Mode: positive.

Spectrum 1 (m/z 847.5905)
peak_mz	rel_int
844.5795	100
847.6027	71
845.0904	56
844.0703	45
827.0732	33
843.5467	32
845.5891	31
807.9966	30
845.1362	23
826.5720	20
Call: No annotation. Observed at 9.8 min.

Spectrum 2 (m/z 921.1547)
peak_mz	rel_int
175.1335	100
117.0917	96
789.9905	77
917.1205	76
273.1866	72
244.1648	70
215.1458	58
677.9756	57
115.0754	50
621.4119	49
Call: Fragments with one fitting formula: 117.0917 C6H13O2+, 115.0754 C6H11O2+. Observed at 9.5 min.

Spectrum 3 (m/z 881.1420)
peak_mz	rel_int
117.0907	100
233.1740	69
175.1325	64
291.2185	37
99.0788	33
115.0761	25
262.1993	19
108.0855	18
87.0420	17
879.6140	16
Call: Fragments with one fitting formula: 115.0761 C6H11O2+. Observed at 9.3 min.

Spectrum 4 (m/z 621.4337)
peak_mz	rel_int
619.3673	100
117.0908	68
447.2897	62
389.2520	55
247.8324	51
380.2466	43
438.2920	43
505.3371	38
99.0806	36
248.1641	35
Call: Fragments with one fitting formula: 99.0806 C6H11O+. Observed at 9.6 min.

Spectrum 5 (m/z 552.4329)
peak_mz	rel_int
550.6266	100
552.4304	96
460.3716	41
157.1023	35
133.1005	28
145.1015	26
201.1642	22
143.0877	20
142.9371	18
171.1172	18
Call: Fragments with one fitting formula: 171.1172 C13H15+, 145.1015 C11H13+, 133.1005 C10H13+. Observed at 9.8 min.

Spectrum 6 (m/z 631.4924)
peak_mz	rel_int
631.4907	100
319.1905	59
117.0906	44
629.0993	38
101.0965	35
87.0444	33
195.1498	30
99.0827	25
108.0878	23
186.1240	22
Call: Tentative composition C39H67O6+. Observed at 9.8 min.

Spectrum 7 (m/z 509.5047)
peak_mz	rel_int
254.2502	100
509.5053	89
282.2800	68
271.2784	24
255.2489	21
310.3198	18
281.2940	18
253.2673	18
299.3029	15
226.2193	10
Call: Composition C32H65N2O2+; not identified further. This scan alone may not settle the call. Observed at 9.7 min.

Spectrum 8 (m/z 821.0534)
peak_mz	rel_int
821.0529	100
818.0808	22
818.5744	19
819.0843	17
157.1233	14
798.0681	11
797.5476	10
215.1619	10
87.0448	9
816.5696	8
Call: Fragments with one fitting formula: 87.0448 C4H7O2+. Observed at 9.6 min.

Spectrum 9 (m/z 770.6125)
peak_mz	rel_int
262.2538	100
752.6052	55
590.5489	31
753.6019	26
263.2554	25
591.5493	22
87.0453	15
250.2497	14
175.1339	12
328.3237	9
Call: Likely formula C44H83NO9 ([M+H]+, ion C44H84NO9+). This scan alone may not settle the call. Observed at 9.6 min.
Fragment ions: m/z 262.2538 C18H32N+; m/z 590.5489 C38H72NO3+; m/z 591.5493 C42H71O+; m/z 752.6052 C44H82NO8+ (loss of H2O)

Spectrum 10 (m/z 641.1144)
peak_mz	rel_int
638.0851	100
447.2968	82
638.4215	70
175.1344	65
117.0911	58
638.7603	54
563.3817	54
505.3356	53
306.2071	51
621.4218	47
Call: Tentative composition C30H25O16+. This scan alone may not settle the call. Some main peaks are unassigned, so the spectrum may be mixed. Observed at 9.7 min.

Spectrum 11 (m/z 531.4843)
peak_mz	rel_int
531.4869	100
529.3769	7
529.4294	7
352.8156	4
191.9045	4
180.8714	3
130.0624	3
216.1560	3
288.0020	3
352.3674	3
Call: Tentative composition C32H64N2NaO2+. Another ion of the same compound would help confirm this. Observed at 9.7 min.

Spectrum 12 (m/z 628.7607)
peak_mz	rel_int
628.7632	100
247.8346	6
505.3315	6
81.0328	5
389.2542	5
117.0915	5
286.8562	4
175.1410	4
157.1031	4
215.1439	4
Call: Reads as inorganic or metal-containing ion. This scan alone may not settle the call. Observed at 9.5 min.

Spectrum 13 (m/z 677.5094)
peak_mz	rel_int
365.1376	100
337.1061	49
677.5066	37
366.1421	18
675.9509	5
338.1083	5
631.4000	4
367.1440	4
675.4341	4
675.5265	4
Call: Tentative composition C37H70N2NaO7+. Observed at 9.4 min.

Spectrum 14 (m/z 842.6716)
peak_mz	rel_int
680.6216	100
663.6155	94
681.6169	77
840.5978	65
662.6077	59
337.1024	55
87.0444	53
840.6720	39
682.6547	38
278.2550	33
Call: Likely the lipid HexCer 42:2;O4 (C48H91NO10, [M+H]+). Observed at 9.4 min.

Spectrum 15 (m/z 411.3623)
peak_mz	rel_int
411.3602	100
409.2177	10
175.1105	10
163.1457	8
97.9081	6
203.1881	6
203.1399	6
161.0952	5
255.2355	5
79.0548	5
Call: Composition C29H47O+; not identified further. This scan alone may not settle the call. Observed at 9.6 min.

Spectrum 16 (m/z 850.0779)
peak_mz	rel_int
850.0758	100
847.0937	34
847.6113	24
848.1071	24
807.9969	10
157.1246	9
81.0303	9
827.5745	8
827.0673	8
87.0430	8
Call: Fragments with one fitting formula: 87.0430 C4H7O2+. Observed at 9.8 min.

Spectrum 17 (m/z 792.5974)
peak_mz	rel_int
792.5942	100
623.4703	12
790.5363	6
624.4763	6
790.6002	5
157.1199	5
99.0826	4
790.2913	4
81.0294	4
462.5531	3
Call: Composition C44H83NNaO9+; not identified further. Another ion of the same compound would help confirm this. Observed at 9.7 min.

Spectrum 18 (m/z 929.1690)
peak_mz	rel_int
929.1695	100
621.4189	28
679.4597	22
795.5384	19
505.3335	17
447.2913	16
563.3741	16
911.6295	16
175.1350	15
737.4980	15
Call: Unassigned. Observed at 9.5 min.

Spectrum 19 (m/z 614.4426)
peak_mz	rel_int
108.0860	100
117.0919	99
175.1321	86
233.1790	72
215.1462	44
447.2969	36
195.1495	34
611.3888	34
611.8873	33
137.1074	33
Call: Fragments with one fitting formula: 137.1074 C8H13N2+. Observed at 9.6 min.

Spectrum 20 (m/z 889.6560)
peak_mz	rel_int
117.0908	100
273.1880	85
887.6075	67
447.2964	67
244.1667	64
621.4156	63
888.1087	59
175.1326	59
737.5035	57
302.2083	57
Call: Not annotated. Observed at 9.4 min.

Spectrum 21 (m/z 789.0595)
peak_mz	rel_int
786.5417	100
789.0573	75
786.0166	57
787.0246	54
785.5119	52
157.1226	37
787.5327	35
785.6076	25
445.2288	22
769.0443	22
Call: Fragments with one fitting formula: 157.1226 C9H17O2+. Observed at 9.4 min.

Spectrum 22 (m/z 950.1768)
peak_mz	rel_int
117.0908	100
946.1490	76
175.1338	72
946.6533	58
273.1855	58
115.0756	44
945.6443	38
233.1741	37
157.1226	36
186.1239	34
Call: Fragments with one fitting formula: 157.1226 C9H17O2+, 115.0756 C6H11O2+. Observed at 9.8 min.

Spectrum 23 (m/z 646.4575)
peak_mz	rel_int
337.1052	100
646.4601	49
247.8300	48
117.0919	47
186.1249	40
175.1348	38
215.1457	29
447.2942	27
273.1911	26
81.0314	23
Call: Unassigned. Observed at 9.7 min.

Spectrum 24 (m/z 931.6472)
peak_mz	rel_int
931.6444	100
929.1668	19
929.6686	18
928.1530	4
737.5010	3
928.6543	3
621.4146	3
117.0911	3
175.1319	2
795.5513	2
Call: Fragments with one fitting formula: 117.0911 C6H13O2+. Observed at 9.5 min.

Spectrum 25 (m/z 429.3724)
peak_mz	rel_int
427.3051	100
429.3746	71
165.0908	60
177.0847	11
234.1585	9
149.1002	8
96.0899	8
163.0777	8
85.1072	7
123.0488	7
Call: Tentative composition C29H49O2+. Observed at 9.7 min.

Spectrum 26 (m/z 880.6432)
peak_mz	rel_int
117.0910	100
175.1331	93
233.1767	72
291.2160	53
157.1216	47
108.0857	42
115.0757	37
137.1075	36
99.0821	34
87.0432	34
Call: Fragments with one fitting formula: 137.1075 C8H13N2+, 117.0910 C6H13O2+, 115.0757 C6H11O2+, 87.0432 C4H7O2+. Observed at 9.3 min.

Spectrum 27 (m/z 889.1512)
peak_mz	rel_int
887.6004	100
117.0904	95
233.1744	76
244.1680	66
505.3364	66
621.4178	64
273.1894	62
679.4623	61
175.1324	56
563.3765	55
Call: No confident match or formula. Observed at 9.4 min.

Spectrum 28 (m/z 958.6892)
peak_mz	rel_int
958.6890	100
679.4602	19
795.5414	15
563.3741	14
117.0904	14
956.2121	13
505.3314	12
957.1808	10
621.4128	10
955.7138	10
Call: Not annotated. Observed at 9.7 min.

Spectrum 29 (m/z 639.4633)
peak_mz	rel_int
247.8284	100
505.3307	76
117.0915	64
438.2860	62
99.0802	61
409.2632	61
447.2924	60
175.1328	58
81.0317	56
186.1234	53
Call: Fragments with one fitting formula: 117.0915 C6H13O2+. Observed at 9.8 min.

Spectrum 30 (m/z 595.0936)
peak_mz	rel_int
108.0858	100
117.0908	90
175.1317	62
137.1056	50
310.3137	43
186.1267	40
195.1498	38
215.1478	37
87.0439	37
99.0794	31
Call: Fragments with one fitting formula: 87.0439 C4H7O2+. Observed at 9.4 min.

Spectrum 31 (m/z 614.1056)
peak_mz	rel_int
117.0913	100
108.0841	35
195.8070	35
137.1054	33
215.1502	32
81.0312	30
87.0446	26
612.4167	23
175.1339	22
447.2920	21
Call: Fragments with one fitting formula: 117.0913 C6H13O2+, 87.0446 C4H7O2+. Observed at 9.6 min.

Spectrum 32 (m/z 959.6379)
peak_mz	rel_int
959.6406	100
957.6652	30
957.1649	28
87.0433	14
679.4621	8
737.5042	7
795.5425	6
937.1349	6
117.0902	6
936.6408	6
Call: Fragments with one fitting formula: 87.0433 C4H7O2+. Observed at 9.8 min.

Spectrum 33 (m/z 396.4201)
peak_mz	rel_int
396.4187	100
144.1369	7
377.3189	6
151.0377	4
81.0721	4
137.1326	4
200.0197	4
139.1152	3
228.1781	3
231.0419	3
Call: Tentative composition C26H54NO+. This scan alone may not settle the call. Observed at 9.4 min.

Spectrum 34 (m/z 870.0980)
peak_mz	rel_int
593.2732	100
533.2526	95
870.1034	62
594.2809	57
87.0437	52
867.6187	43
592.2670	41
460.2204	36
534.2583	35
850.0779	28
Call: Fragments with one fitting formula: 87.0437 C4H7O2+. Observed at 9.4 min.

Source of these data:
Sample origin: Homo sapiens
MS platform: maXis
Preparation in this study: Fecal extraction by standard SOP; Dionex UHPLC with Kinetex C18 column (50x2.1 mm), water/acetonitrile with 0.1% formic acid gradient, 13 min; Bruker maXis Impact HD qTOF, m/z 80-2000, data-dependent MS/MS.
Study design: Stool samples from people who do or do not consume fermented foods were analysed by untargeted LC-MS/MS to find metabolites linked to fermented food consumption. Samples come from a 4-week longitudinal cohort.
Sample: material: feces
Project: Danone fermentation study
Repository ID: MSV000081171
